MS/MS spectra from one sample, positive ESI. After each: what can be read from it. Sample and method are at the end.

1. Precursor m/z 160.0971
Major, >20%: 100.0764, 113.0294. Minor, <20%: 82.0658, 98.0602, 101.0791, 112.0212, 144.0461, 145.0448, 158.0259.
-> Ion C7H14NO3+, likely [M+H]+ of C7H13NO3; structure open. This scan alone may not settle the call. It comes off at 0.6 min.
Candidates for C7H13NO3 [M+H]+, with the chance of each: C2:0 N-Acyl 5-aminovaleric acid, CC(=O)NCCCCC(=O)O, p=0.34; 3-morpholin-4-ylpropanoic acid, O=C(O)CCN1CCOCC1, p=0.03; other, p=0.63
Annotated peaks: 100.0764: C5H10NO+ loss of C2H4O2; 98.0602: C5H8NO+ loss of C2H6O2; 82.0658: C5H8N+ loss of C2H6O3

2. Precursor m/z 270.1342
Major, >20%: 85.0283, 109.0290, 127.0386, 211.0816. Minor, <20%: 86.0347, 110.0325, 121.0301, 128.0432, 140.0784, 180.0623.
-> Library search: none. No confident formula. Fragments with one fitting formula: 109.0290 C6H5O2+, 85.0283 C4H5O2+. It comes off at 1.2 min.

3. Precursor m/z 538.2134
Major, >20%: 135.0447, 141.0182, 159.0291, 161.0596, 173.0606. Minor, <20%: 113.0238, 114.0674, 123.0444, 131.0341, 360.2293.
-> Tentative composition C22H36NO14+. It comes off at 4.0 min.
Annotated peaks: 173.0606: C11H9O2+; 161.0596: C10H9O2+; 159.0291: C6H7O5+; 141.0182: C6H5O4+; 135.0447: C8H7O2+; 131.0341: C5H7O4+; 123.0444: C7H7O2+; 113.0238: C5H5O3+

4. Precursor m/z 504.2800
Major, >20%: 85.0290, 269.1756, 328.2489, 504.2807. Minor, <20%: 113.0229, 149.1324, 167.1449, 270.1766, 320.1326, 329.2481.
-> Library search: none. Tentative formulas, best first: C28H42NO5S+ (score 0.21, explains 72%). Fragments with one fitting formula: 149.1324 C11H17+, 85.0290 C4H5O2+. It comes off at 4.4 min.

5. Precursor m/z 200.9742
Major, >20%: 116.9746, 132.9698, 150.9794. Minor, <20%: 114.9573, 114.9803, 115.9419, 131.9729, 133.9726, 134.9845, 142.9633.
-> Reads as inorganic or metal-containing ion. It comes off at 12.2 min.

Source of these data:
Organism: Homo sapiens
Instrument: maXis
Study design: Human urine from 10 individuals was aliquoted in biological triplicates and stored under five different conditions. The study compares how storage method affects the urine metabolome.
Material: urine
Treatment: storage in fridge for 24 hours
Dataset: Urine Storage Study 5.16.22
